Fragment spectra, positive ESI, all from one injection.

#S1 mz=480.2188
86.096: 99 (C5H12N+) | 87.100: 18 | 116.070: 44 (C5H10NO2+) | 128.107: 75 (C7H14NO+) | 164.107: 62 (C10H14NO+) | 165.110: 46 | 194.117: 29 (C11H16NO2+) | 195.121: 22 | 212.128: 47 (C11H18NO3+) | 213.131: 41 | 229.118: 17 (C10H17N2O4+) | 230.138: 58 (C11H20NO4+) | 231.142: 59 | 252.142: 21 | 271.128: 15 (C12H19N2O5+) | 277.190: 48 (C16H25N2O2+) | 278.194: 100 | 279.197: 21 | 280.137: 15 | 282.152: 16 | 305.185: 15 (C17H25N2O3+ (loss of C2H9NO8)) | 306.188: 39 | 308.204: 31 | 326.215: 27 | 360.177: 15 (C15H26N3O7+ (loss of C4H8O4)) | 395.238: 82 | 396.241: 26 | 425.248: 29
Which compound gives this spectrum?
C19H34N3O11+; most likely C19H33N3O11 as [M+H]+. No structure assigned. This scan alone may not settle the call. tR 63 s.

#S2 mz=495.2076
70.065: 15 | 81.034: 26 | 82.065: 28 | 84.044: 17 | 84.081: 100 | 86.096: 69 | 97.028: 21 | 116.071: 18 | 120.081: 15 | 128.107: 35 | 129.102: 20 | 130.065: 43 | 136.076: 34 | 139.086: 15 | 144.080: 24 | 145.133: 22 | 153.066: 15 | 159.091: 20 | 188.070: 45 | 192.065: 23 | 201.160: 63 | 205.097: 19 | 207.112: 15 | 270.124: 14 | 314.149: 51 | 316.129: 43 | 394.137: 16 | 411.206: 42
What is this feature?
Small ions: 159.091 C10H11N2+, 153.066 C7H9N2O2+, 145.133 C7H17N2O+, 144.080 C10H10N+, 139.086 C7H11N2O+, 136.076 C8H10NO+, 130.065 C9H8N+, 128.107 C7H14NO+, 120.081 C8H10N+, 116.071 C5H10NO2+, 97.028 C5H5O2+, 86.096 C5H12N+, 84.081 C5H10N+, 84.044 C4H6NO+, 82.065 C5H8N+, 81.034 C5H5O+, 70.065 C4H8N+. Commonly read as 159.091 (tryptophan immonium), 136.076 (tyrosine immonium), 130.065 (indole methylene), though other structures fit. No confident formula. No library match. tR 64 s.

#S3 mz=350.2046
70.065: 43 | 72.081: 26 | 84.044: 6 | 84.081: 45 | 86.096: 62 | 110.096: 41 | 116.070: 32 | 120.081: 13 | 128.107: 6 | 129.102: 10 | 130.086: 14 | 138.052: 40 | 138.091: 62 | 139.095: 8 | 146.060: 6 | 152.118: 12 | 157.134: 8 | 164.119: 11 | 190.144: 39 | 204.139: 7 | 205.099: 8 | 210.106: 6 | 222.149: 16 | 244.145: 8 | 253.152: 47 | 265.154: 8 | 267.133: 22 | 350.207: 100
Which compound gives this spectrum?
Small ions: 157.134 C8H17N2O+, 152.118 C8H14N3+, 138.091 C8H12NO+, 130.086 C6H12NO2+, 129.102 C6H13N2O+, 120.081 C8H10N+, 116.070 C5H10NO2+, 110.096 C7H12N+, 86.096 C5H12N+, 84.081 C5H10N+, 84.044 C4H6NO+, 72.081 C4H10N+, 70.065 C4H8N+. Commonly read as 120.081 (phenylalanine immonium), 86.096 (leucine or isoleucine immonium), 84.081 (lysine or pipecolate immonium), though other structures fit. No confident formula. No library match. tR 65 s.

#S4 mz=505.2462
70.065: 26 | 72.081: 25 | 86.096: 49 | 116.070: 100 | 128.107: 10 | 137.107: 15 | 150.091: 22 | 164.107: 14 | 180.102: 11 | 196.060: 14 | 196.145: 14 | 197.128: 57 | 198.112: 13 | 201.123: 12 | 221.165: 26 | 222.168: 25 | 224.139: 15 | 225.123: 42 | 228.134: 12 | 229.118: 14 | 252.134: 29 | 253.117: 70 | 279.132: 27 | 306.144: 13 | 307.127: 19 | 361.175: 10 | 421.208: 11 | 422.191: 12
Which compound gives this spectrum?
Small ions: 164.107 C10H14NO+, 150.091 C9H12NO+, 137.107 C8H13N2+, 128.107 C7H14NO+, 116.070 C5H10NO2+, 86.096 C5H12N+, 72.081 C4H10N+, 70.065 C4H8N+. Commonly read as 86.096 (leucine or isoleucine immonium), 70.065 (proline immonium), though other structures fit. No confident formula. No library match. tR 65 s.

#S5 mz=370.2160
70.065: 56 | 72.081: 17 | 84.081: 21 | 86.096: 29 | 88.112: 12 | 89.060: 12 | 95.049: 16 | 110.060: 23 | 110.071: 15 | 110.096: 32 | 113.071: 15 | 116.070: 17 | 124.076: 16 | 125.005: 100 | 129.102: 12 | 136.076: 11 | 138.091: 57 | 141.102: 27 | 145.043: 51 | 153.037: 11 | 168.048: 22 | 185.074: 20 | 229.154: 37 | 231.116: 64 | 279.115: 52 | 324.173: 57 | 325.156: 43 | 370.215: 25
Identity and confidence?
Precursor loses C2H6O to 324.173. Small ions: 138.091 C8H12NO+, 136.076 C8H10NO+, 129.102 C6H13N2O+, 124.076 C7H10NO+, 116.070 C5H10NO2+, 113.071 C5H9N2O+, 110.096 C7H12N+, 110.071 C5H8N3+, 110.060 C6H8NO+, 95.049 C6H7O+, 89.060 C4H9O2+, 88.112 C5H14N+, 86.096 C5H12N+, 84.081 C5H10N+, 72.081 C4H10N+, 70.065 C4H8N+. Commonly read as 86.096 (leucine or isoleucine immonium), 84.081 (lysine or pipecolate immonium), 70.065 (proline immonium), though other structures fit. Formula candidates: C18H32N3O3S+ (score 0.14, explains 94%). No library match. tR 65 s.

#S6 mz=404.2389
70.065: 17 (C4H8N+) | 72.081: 35 (C4H10N+) | 84.081: 27 (C5H10N+) | 86.096: 100 (C5H12N+) | 96.044: 9 (C5H6NO+) | 105.070: 14 (C8H9+) | 110.071: 8 (C5H8N3+) | 116.071: 12 (C5H10NO2+) | 122.096: 22 (C8H12N+) | 129.102: 19 (C6H13N2O+) | 139.123: 37 (C8H15N2+) | 144.102: 15 (C7H14NO2+) | 164.107: 18 (C10H14NO+) | 172.133: 12 (C9H18NO2+) | 173.128: 12 (C8H17N2O2+) | 174.112: 10 (C8H16NO3+) | 194.081: 10 (C10H12NO3+) | 196.097: 10 (C10H14NO3+) | 230.139: 14 (C11H20NO4+ (loss of C7H14N2O3)) | 231.170: 13 (C11H23N2O3+ (loss of C7H11NO4)) | 241.154: 12 (C12H21N2O3+ (loss of C6H13NO4)) | 243.170: 13 (C12H23N2O3+ (loss of C6H11NO4)) | 259.165: 17 (C12H23N2O4+ (loss of C6H11NO3)) | 307.164: 18 (C16H23N2O4+ (loss of C2H11NO3)) | 309.180: 59 (C16H25N2O4+ (loss of C2H9NO3)) | 357.202: 11 (C17H29N2O6+ (loss of CH5NO)) | 373.197: 12 (C17H29N2O7+ (loss of CH5N)) | 404.241: 11 (C18H34N3O7+ (precursor))
Best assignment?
Best ion formula, uncertain: C18H34N3O7+. Another ion of the same compound would help confirm this. tR 66 s.

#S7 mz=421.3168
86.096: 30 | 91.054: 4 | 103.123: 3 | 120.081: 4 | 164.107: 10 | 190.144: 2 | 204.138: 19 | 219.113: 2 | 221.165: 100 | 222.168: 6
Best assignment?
Formula candidates: C23H41N4O3+ (score 0.72, explains 97%). The first would be C23H40N4O3 as [M+H]+. If C23H41N4O3+: fragments: 221.165 C13H21N2O+, 204.138 C13H18NO+, 164.107 C10H14NO+, 120.081 C8H10N+, 86.096 C5H12N+. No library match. tR 67 s.

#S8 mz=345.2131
62.060: 5 (C2H8NO+) | 70.065: 23 (C4H8N+) | 72.081: 25 (C4H10N+) | 84.081: 9 (C5H10N+) | 86.096: 100 (C5H12N+) | 88.039: 5 (C3H6NO2+) | 89.060: 10 (C4H9O2+) | 116.070: 27 (C5H10NO2+) | 118.086: 7 (C5H12NO2+) | 128.107: 9 (C7H14NO+) | 129.102: 6 (C6H13N2O+) | 132.102: 4 | 133.086: 6 (C6H13O3+) | 136.076: 4 | 141.102: 12 (C7H13N2O+) | 144.102: 6 (C7H14NO2+) | 145.133: 41 (C7H17N2O+) | 155.118: 13 (C8H15N2O+ (loss of C7H14N2O4)) | 183.113: 14 (C9H15N2O2+ (loss of C6H14N2O3)) | 186.124: 9 (C8H16N3O2+ (loss of C7H13NO3)) | 187.107: 16 (C8H15N2O3+ (loss of C7H14N2O2)) | 199.180: 14 (C11H23N2O+ (loss of C4H6N2O4)) | 200.139: 55 (C9H18N3O2+ (loss of C6H11NO3)) | 201.123: 27 (C9H17N2O3+ (loss of C6H12N2O2)) | 215.139: 10 (C10H19N2O3+ (loss of C5H10N2O2)) | 227.175: 5 (C12H23N2O2+ (loss of C3H6N2O3)) | 228.134: 9 (C10H18N3O3+ (loss of C5H11NO2)) | 229.119: 4 (C10H17N2O4+ (loss of C5H12N2O))
What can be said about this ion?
[M+H]+ of C15H28N4O5; a weak lead is Asn-Ile-Val, CCC(C)C(NC(=O)C(N)CC(N)=O)C(=O)NC(C(=O)O)C(C)C or something close to it. tR 67 s.
Possible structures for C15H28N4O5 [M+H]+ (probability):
  Asn-Ile-Val, CCC(C)C(NC(=O)C(N)CC(N)=O)C(=O)NC(C(=O)O)C(C)C, p=0.29
  Asn-Leu-Val, CC(C)CC(NC(=O)C(N)CC(N)=O)C(=O)NC(C(=O)O)C(C)C, p=0.07
  other, p=0.64

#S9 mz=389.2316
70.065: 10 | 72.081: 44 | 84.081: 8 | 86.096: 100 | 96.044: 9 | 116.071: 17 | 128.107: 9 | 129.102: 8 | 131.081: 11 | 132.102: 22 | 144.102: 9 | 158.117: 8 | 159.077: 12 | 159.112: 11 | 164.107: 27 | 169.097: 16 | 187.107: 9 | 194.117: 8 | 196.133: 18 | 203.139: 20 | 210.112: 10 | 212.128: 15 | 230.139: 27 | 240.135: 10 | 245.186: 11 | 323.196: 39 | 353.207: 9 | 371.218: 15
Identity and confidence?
Small ions: 169.097 C8H13N2O2+, 164.107 C10H14NO+, 159.077 C6H11N2O3+, 158.117 C8H16NO2+, 144.102 C7H14NO2+, 132.102 C6H14NO2+, 131.081 C5H11N2O2+, 128.107 C7H14NO+, 116.071 C5H10NO2+, 96.044 C5H6NO+, 86.096 C5H12N+, 84.081 C5H10N+, 72.081 C4H10N+, 70.065 C4H8N+. Commonly read as 86.096 (leucine or isoleucine immonium), though other structures fit. No confident formula. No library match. tR 69 s.

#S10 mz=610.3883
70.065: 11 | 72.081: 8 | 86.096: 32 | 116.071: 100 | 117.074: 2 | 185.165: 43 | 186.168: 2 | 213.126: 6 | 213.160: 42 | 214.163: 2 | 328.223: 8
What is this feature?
Small ions: 116.071 C5H10NO2+, 86.096 C5H12N+, 72.081 C4H10N+, 70.065 C4H8N+. Commonly read as 86.096 (leucine or isoleucine immonium), though other structures fit. No confident formula. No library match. tR 69 s.

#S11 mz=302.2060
69.070: 3 | 70.065: 17 (C4H8N+) | 72.081: 5 (C4H10N+) | 76.039: 4 (C2H6NO2+) | 84.081: 7 (C5H10N+) | 86.096: 46 (C5H12N+) | 87.100: 4 | 89.060: 100 | 90.063: 43 | 91.064: 7 | 98.096: 7 (C6H12N+) | 103.123: 2 | 116.070: 24 (C5H10NO2+ (loss of C9H18N2O2)) | 117.074: 8 | 129.102: 5 (C6H13N2O+ (loss of C8H15NO3)) | 133.086: 39 | 134.089: 32 | 135.090: 6 | 144.102: 49 (C7H14NO2+ (loss of C7H14N2O2)) | 157.133: 9 (C8H17N2O+ (loss of C6H11NO3)) | 158.117: 8 (C8H16NO2+ (loss of C6H12N2O2)) | 158.137: 5 | 177.112: 6 | 178.115: 10 | 179.117: 3 | 199.180: 7 (C11H23N2O+ (loss of C3H5NO3)) | 284.178: 26 | 285.179: 11
What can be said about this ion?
C14H28N3O4+; most likely C14H27N3O4 as [M+H]+. No structure assigned. This scan alone may not settle the call. tR 70 s.

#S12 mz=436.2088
70.065: 15 (C4H8N+) | 72.081: 8 (C4H10N+) | 84.081: 11 (C5H10N+) | 86.060: 2 | 86.096: 14 (C5H12N+) | 116.071: 49 (C5H10NO2+) | 120.081: 5 (C8H10N+) | 128.107: 5 (C7H14NO+) | 129.102: 7 (C6H13N2O+) | 130.086: 100 (C6H12NO2+) | 131.090: 3 | 132.081: 3 | 136.076: 37 (C8H10NO+) | 153.066: 3 | 157.097: 3 | 178.086: 17 (C10H12NO2+) | 194.081: 37 (C10H12NO3+) | 196.061: 4 (C9H10NO4+) | 199.144: 2 | 233.092: 7 (C12H13N2O3+) | 279.133: 4 | 293.149: 37 (C15H21N2O4+ (loss of C6H9NO3)) | 294.152: 3 | 320.124: 2 | 321.146: 4 | 400.186: 3 | 418.197: 4 (C21H28N3O6+ (loss of H2O)) | 436.208: 3 (C21H30N3O7+ (precursor))
What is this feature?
Best ion formula, uncertain: C21H30N3O7+. tR 71 s.

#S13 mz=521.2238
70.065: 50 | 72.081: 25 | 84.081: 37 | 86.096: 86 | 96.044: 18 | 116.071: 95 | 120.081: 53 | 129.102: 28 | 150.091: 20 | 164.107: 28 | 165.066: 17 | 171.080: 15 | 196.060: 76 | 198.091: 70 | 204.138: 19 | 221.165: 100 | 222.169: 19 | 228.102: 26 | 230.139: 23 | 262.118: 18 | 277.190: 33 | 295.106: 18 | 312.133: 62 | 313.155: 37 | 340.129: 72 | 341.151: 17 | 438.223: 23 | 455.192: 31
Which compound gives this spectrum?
Small ions: 164.107 C10H14NO+, 150.091 C9H12NO+, 129.102 C6H13N2O+, 120.081 C8H10N+, 116.071 C5H10NO2+, 96.044 C5H6NO+, 86.096 C5H12N+, 84.081 C5H10N+, 72.081 C4H10N+, 70.065 C4H8N+. Commonly read as 120.081 (phenylalanine immonium), 86.096 (leucine or isoleucine immonium), 84.081 (lysine or pipecolate immonium), though other structures fit. Formula candidates: C24H33N4O9+ (score 0.08, explains 100%). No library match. tR 72 s.

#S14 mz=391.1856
70.065: 11 (C4H8N+) | 72.081: 15 (C4H10N+) | 84.081: 16 (C5H10N+) | 86.096: 51 (C5H12N+) | 96.044: 7 (C5H6NO+) | 116.071: 16 (C5H10NO2+) | 120.081: 14 (C8H10N+) | 129.102: 18 (C6H13N2O+) | 148.052: 6 | 149.023: 10 (C8H5O3+) | 150.091: 100 (C9H12NO+) | 152.107: 6 (C9H14NO+) | 154.086: 9 (C8H12NO2+) | 164.107: 9 (C10H14NO+) | 180.102: 16 (C10H14NO2+) | 182.117: 19 (C10H16NO2+) | 187.107: 8 (C8H15N2O3+) | 198.091: 7 (C13H12NO+ (loss of C7H15NO5)) | 198.112: 18 (C10H16NO3+ (loss of C10H11NO3)) | 230.138: 10 (C11H20NO4+ (loss of C9H7NO2)) | 243.170: 19 (C12H23N2O3+ (loss of C8H4O3)) | 244.096: 21 (C14H14NO3+ (loss of C6H13NO3)) | 297.159: 5 (C18H21N2O2+ (loss of C2H6O4)) | 307.164: 14 (C16H23N2O4+ (loss of C4H4O2)) | 343.165: 58 (C19H23N2O4+ (loss of CH4O2)) | 355.189: 10 | 373.174: 12 (C20H25N2O5+ (loss of H2O)) | 391.187: 8 (C20H27N2O6+ (precursor))
What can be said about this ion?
Best ion formula, uncertain: C20H27N2O6+. tR 73 s.

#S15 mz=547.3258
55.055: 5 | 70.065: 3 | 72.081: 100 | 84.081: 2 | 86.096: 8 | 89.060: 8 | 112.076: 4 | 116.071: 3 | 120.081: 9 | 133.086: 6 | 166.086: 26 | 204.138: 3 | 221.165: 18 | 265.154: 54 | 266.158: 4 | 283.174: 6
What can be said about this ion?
Small ions: 133.086 C6H13O3+, 120.081 C8H10N+, 89.060 C4H9O2+, 86.096 C5H12N+, 72.081 C4H10N+. No confident formula. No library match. tR 73 s.

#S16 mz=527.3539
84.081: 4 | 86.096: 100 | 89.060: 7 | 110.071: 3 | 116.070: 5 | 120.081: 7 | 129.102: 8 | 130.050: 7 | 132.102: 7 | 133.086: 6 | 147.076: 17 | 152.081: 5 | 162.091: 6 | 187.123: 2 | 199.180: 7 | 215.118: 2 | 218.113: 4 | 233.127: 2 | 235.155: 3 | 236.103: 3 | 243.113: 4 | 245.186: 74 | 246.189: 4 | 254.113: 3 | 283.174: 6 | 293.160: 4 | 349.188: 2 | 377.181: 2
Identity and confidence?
Small ions: 147.076 C5H11N2O3+, 133.086 C6H13O3+, 130.050 C5H8NO3+, 120.081 C8H10N+, 89.060 C4H9O2+, 86.096 C5H12N+. Commonly read as 86.096 (leucine or isoleucine immonium), though other structures fit. Formula candidates: C25H47N6O6+ (score 0.15, explains 97%). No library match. tR 75 s.

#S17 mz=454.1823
70.029: 19 (C3H4NO+) | 70.065: 51 (C4H8N+) | 72.081: 38 (C4H10N+) | 84.081: 26 (C5H10N+) | 86.096: 45 (C5H12N+) | 116.070: 38 (C5H10NO2+) | 124.076: 42 (C7H10NO+) | 125.005: 21 | 126.055: 16 (C6H8NO2+) | 130.065: 30 (C9H8N+) | 136.076: 22 (C8H10NO+) | 138.091: 13 (C8H12NO+) | 144.066: 18 (C6H10NO3+) | 144.080: 17 (C10H10N+) | 145.043: 53 | 162.076: 13 (C6H12NO4+) | 188.070: 65 (C11H10NO2+) | 198.091: 15 (C13H12NO+) | 205.097: 25 (C11H13N2O2+) | 211.088: 16 | 213.123: 68 (C10H17N2O3+) | 245.092: 14 (C13H13N2O3+) | 254.095: 14 | 256.147: 13 | 284.142: 40 (C18H20O3+•) | 292.128: 13 (C14H18N3O4+ (loss of C6H10O5)) | 370.139: 100 (C19H20N3O5+ (loss of CH8O4)) | 400.150: 24 (C20H22N3O6+ (loss of 3 H2O))
What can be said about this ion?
C20H28N3O9+; most likely C20H27N3O9 as [M+H]+. No structure assigned. This scan alone may not settle the call. tR 77 s.
Possible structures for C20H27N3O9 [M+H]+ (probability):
  O=C(O)C(Cc1c[nH]c2ccccc12)NC(=O)C(CO)NCC(=O)C(O)C(O)C(O)CO (in silico), p=0.09
  O=C(O)C(Cc1c[nH]c2ccccc12)NC(=O)C(CO)NCC1(O)OC(CO)C(O)C1O (in silico), p=0.03
  other, p=0.88

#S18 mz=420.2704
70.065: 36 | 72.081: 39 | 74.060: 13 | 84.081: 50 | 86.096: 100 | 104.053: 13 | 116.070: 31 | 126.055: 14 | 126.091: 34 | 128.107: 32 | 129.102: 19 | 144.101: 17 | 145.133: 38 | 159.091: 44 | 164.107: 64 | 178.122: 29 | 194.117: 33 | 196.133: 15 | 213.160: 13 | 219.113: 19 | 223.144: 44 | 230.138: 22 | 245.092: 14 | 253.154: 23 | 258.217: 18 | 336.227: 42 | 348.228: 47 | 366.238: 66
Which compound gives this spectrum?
Precursor loses 3 H2O to 366.238, C6H10O5 to 258.217. Small ions: 159.091 C10H11N2+, 145.133 C7H17N2O+, 128.107 C7H14NO+, 126.091 C7H12NO+, 116.070 C5H10NO2+, 86.096 C5H12N+, 84.081 C5H10N+, 74.060 C3H8NO+, 72.081 C4H10N+, 70.065 C4H8N+. Commonly read as 159.091 (tryptophan immonium), 86.096 (leucine or isoleucine immonium), 84.081 (lysine or pipecolate immonium), though other structures fit. Formula candidates: C19H38N3O7+ (score 0.09, explains 96%). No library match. tR 80 s.

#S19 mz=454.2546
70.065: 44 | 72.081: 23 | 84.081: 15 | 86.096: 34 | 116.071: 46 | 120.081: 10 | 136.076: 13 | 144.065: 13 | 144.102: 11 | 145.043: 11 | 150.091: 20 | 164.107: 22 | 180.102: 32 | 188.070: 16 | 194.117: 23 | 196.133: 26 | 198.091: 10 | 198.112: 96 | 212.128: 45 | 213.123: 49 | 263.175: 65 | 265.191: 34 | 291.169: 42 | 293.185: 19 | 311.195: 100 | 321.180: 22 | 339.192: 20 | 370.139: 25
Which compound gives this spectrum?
Small ions: 150.091 C9H12NO+, 144.102 C7H14NO2+, 144.065 C6H10NO3+, 136.076 C8H10NO+, 120.081 C8H10N+, 116.071 C5H10NO2+, 86.096 C5H12N+, 84.081 C5H10N+, 72.081 C4H10N+, 70.065 C4H8N+. Commonly read as 86.096 (leucine or isoleucine immonium), 84.081 (lysine or pipecolate immonium), 70.065 (proline immonium), though other structures fit. Formula candidates: C22H36N3O7+ (score 0.19, explains 96%). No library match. tR 84 s.

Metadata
Sample origin: Homo sapiens
MS platform: Q Exactive
Study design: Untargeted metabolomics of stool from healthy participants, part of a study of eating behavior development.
Clinical group: healthy
Extract: ethanol-water (9:1)
Method: C18 RP-UHPLC, Q Exactive, positive mode
Material: stool
Data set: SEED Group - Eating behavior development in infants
Tags: Metabolomics
